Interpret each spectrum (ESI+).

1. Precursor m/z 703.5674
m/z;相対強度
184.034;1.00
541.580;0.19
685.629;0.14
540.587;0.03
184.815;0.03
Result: Best ion formula, uncertain: C39H80N2O6P+. This scan alone may not settle the call. Much of the strong signal is not assigned to this ion. RT 41.2 min.

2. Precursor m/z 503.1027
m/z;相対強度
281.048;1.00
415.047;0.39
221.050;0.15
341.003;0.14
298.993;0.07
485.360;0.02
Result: Reads as siloxane background ion. Estimated probability 0.95. RT 41.3 min.

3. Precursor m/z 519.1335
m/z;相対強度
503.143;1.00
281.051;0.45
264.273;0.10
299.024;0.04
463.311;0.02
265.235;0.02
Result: Reads as siloxane background ion. Estimated probability 0.95. RT 41.4 min.

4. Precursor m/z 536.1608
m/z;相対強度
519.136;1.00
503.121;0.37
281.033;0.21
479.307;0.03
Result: Reads as siloxane background ion. This scan alone may not settle the call. Estimated probability 0.93. RT 42.0 min.

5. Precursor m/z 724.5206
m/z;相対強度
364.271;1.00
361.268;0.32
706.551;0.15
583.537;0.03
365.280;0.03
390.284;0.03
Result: Best ion formula, uncertain: C41H75NO7P+. Class: Glycerophospholipids. Estimated probability 0.84. RT 42.1 min.

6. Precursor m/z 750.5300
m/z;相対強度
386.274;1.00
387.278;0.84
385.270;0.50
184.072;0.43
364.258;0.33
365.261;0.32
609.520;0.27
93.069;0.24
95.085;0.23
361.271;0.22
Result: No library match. No formula scored well. Low-mass fragments fit 95.085 C7H11+, 93.069 C7H9+. RT 42.2 min.

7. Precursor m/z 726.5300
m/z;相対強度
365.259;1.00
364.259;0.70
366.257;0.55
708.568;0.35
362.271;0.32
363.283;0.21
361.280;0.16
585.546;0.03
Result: Best ion formula, uncertain: C41H75NO7P+. What was isolated is the M+2 isotope of that ion. RT 42.7 min.

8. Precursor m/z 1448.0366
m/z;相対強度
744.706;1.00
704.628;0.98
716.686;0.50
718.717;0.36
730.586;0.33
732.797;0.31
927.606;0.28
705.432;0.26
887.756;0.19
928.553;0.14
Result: Best ion formula, uncertain: C82H149N2O14P2+. Another ion of the same compound would help confirm this. Much of the strong signal is not assigned to this ion. RT 43.0 min.

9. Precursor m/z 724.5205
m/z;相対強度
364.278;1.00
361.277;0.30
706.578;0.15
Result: Best ion formula, uncertain: C41H75NO7P+. This scan alone may not settle the call. RT 43.1 min.

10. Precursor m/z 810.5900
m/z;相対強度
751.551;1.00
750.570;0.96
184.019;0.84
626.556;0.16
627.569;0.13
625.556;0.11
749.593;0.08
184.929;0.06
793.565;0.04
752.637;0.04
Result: Best ion formula, uncertain: C46H85NO8P+. This scan alone may not settle the call. Much of the strong signal is not assigned to this ion. RT 43.5 min.

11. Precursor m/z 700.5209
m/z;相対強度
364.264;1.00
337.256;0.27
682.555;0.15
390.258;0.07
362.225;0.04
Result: Composition C39H75NO7P+; not identified further. This scan alone may not settle the call. RT 43.6 min.

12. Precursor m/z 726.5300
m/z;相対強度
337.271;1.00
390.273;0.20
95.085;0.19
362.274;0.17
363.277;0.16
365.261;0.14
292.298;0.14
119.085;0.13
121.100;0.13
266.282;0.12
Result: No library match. No formula scored well. Low-mass fragments fit 121.100 C9H13+, 119.085 C9H11+, 95.085 C7H11+. RT 43.8 min.

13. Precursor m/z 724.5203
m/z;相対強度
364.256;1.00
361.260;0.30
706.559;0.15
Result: Composition C41H75NO7P+; not identified further. RT 44.1 min.

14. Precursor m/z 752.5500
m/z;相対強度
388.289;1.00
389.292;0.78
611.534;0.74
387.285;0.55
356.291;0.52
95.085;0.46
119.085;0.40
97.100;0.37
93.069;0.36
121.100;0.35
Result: Best ion formula, uncertain: C43H79NO7P+. This scan alone may not settle the call. Estimated probability 0.59. RT 44.2 min.
Peaks:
- 93.069 C7H9+
- 95.085 C7H11+
- 97.100 C7H13+
- 119.085 C9H11+
- 121.100 C9H13+
- 356.291 C24H38NO+
- 387.285 C25H39O3+
- 611.534 C41H71O3+

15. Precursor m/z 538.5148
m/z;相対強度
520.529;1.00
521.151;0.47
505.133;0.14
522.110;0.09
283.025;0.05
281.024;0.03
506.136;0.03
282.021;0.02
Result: Best ion formula, uncertain: C34H68NO3+. This scan alone may not settle the call. Much of the strong signal is not assigned to this ion. RT 44.2 min.

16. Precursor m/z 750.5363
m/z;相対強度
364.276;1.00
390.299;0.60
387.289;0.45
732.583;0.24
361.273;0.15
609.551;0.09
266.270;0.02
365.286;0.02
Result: Composition C43H77NO7P+; not identified further. This scan alone may not settle the call. RT 44.3 min.

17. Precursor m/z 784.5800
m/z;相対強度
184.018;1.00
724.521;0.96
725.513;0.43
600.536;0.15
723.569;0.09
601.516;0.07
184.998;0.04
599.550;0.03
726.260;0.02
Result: Best ion formula, uncertain: C44H83NO8P+. RT 44.3 min.

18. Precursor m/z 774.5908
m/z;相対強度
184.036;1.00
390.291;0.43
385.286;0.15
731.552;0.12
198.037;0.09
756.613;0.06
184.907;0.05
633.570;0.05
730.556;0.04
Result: Best ion formula, uncertain: C43H85NO8P+. This scan alone may not settle the call. Estimated probability 0.70. RT 44.3 min.
Peaks:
- 184.036 C4H11NO5P+
- 198.037 C8H8NO5+
- 385.286 C29H37+
- 731.552 C41H80O8P+ (C2H5N lost)

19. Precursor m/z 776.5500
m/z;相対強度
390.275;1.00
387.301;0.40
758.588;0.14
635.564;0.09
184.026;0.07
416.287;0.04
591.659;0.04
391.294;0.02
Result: Best ion formula, uncertain: C45H79NO7P+. This scan alone may not settle the call. Estimated probability 0.74. RT 44.3 min.
Peaks:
- 387.301 C29H39+
- 390.275 C27H36NO+

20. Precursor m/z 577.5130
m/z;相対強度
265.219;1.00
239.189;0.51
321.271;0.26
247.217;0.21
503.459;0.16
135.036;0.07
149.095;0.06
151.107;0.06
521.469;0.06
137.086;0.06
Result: Composition C37H69O4+; not identified further. This scan alone may not settle the call. RT 44.5 min.

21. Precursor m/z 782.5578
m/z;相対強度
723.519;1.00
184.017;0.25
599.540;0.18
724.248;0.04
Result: Best ion formula, uncertain: C42H82NNaO8P+. This scan alone may not settle the call. RT 44.6 min.

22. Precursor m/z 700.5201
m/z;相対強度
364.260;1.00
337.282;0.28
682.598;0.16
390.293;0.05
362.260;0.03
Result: Composition C39H75NO7P+; not identified further. Class: Glycerophospholipids. This scan alone may not settle the call. Estimated probability 0.97. RT 44.7 min.

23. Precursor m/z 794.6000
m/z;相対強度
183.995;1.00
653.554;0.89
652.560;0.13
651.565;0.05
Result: Best ion formula, uncertain: C46H85NO7P+. This scan alone may not settle the call. RT 44.7 min.

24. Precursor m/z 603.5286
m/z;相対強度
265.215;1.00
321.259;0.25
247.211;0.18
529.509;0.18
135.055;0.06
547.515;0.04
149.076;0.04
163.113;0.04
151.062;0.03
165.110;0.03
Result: C39H71O4+; most likely C39H72O5 as [M+H-H2O]+. No structure assigned. Class: Glycerolipids. This scan alone may not settle the call. Estimated probability 0.85. RT 44.8 min.
Peaks:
- 265.215 C17H29O2+

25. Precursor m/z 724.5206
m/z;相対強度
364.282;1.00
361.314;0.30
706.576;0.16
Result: Composition C41H75NO7P+; not identified further. Class: Glycerophospholipids. This scan alone may not settle the call. Estimated probability 0.98. RT 45.2 min.
Peaks:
- 364.282 C22H38NO3+

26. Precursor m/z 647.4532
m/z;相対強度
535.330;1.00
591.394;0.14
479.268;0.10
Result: [M+H]+ of C42H63O3P; probably Irgafos 168, CC(C)(C)c1ccc(OP(Oc2ccc(C(C)(C)C)cc2C(C)(C)C)Oc2ccc(C(C)(C)C)cc2C(C)(C)C)c(C(C)(C)C)c1 or a near isomer. Class: Benzene and substituted derivatives. Estimated probability 0.72. RT 45.4 min.
Peaks:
- 479.268 C30H40O3P+
- 535.330 C34H48O3P+
Ranked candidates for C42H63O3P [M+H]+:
- Irgafos 168, CC(C)(C)c1ccc(OP(Oc2ccc(C(C)(C)C)cc2C(C)(C)C)Oc2ccc(C(C)(C)C)cc2C(C)(C)C)c(C(C)(C)C)c1, p=41%
- something else, p=59%

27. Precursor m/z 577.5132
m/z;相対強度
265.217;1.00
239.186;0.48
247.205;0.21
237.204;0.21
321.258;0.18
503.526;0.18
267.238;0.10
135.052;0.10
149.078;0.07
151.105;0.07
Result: Best ion formula, uncertain: C37H69O4+. This scan alone may not settle the call. RT 45.5 min.

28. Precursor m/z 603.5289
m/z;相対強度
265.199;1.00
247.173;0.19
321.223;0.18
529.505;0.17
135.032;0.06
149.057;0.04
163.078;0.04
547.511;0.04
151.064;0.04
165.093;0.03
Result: Composition C39H71O4+; not identified further. This scan alone may not settle the call. RT 45.8 min.

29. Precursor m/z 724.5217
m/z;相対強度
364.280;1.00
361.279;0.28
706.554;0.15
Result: Best ion formula, uncertain: C41H75NO7P+. This scan alone may not settle the call. RT 46.2 min.

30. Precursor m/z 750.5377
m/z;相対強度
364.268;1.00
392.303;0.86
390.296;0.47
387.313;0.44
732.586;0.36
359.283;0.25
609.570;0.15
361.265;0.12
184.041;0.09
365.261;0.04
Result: Best ion formula, uncertain: C43H77NO7P+. This scan alone may not settle the call. RT 46.4 min.

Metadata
Species: Homo sapiens
MS platform: LTQ Orbitrap Velos
Preparation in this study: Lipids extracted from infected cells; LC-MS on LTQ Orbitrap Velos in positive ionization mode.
Treatment: icSARS-CoV delta ORF6 mutant infection
Time: 72 h post-infection
Method: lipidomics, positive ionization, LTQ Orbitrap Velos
Material: cells
Strain: 2B4
Dose: MOI 5
Dataset: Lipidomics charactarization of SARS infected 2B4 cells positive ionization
